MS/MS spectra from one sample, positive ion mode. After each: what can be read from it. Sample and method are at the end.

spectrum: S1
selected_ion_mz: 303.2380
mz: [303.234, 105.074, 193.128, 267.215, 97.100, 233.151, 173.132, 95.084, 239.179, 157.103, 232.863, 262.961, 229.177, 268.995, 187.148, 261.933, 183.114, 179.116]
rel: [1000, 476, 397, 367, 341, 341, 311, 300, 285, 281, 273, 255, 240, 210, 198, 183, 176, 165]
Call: Mass differences fit 2 H2O to 267.215. Fragments with one fitting formula: 97.100 C7H13+. Formula candidates: C17H35O2S+ (score 0.12, explains 33%). RT 6.0 min.

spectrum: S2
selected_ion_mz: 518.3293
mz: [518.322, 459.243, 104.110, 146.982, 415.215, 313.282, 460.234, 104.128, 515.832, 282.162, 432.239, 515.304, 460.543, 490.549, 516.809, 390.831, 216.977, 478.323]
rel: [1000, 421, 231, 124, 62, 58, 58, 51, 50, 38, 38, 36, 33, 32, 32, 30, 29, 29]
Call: Best ion formula, uncertain: C24H50NNaO7P+. RT 6.0 min.

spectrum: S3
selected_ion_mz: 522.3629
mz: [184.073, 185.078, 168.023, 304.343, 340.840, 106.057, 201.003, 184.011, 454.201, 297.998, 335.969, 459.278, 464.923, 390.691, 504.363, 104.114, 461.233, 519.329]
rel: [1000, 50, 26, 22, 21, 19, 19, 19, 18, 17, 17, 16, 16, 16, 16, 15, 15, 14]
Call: Best ion formula, uncertain: C26H53NO7P+. Likely class: Glycerophospholipids. Estimated probability 0.80. RT 6.0 min.
Peak formulas, by exact mass: 184.073 C5H15NO4P+

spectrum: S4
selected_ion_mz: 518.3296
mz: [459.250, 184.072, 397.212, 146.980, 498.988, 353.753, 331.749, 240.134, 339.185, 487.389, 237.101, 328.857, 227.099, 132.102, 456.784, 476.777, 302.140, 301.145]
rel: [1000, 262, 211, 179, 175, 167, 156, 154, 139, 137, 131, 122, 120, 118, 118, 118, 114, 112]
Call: Tentatively the lipid LPC 16:0 (C24H50NO7P, [M+Na]+). This scan alone may not settle the call. Estimated probability 0.58. RT 6.1 min.
Peak formulas, by exact mass: 132.102 C6H14NO2+; 301.145 C11H26O7P+; 302.140 C10H25NO7P+; 459.250 C21H41NaO7P+ (loss of C3H9N)

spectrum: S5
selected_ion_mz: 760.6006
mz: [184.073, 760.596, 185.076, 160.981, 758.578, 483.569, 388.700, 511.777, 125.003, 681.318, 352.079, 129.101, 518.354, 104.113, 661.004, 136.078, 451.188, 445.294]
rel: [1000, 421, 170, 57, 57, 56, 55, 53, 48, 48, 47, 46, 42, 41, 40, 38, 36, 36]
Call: Tentatively the lipid SM 36:3;O3 (C41H79N2O7P, [M+NH4]+). This scan alone may not settle the call. Estimated probability 0.64. RT 6.1 min.

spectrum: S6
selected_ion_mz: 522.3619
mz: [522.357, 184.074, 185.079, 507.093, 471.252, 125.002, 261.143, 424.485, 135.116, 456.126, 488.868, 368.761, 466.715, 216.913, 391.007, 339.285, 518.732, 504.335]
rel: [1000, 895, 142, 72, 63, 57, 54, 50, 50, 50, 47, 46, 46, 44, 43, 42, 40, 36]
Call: Composition C26H53NO7P+; not identified further. Likely class: Glycerophospholipids. This scan alone may not settle the call. Estimated probability 0.98. RT 6.1 min.
Peak formulas, by exact mass: 125.002 C2H6O4P+; 135.116 C10H15+; 184.074 C5H15NO4P+; 522.357 C26H53NO7P+ (precursor)

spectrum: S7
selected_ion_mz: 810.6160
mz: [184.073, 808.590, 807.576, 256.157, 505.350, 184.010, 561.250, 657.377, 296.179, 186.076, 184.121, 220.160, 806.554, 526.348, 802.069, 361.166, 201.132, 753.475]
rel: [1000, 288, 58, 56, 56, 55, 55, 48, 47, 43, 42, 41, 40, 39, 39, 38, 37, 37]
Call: Tentatively the lipid PC 38:4 (C46H84NO8P, [M+H]+). This scan alone may not settle the call. Estimated probability 0.59. RT 6.1 min.
Peak formulas, by exact mass: 184.073 C5H15NO4P+; 256.157 C13H22NO4+

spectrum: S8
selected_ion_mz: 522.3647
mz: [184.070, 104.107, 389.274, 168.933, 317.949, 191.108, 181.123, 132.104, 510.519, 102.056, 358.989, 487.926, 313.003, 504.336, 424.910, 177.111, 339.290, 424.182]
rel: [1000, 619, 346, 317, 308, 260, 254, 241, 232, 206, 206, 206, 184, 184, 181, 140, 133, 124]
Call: Composition C26H53NO7P+; not identified further. This scan alone may not settle the call. RT 6.1 min.

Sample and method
Organism or sample type: Homo sapiens
Acquired on: maXis
Study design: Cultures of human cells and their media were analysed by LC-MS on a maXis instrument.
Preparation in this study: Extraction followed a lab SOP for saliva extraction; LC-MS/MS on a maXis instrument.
This injection: method: maXis; material: cell culture
Title: Human cell cultures
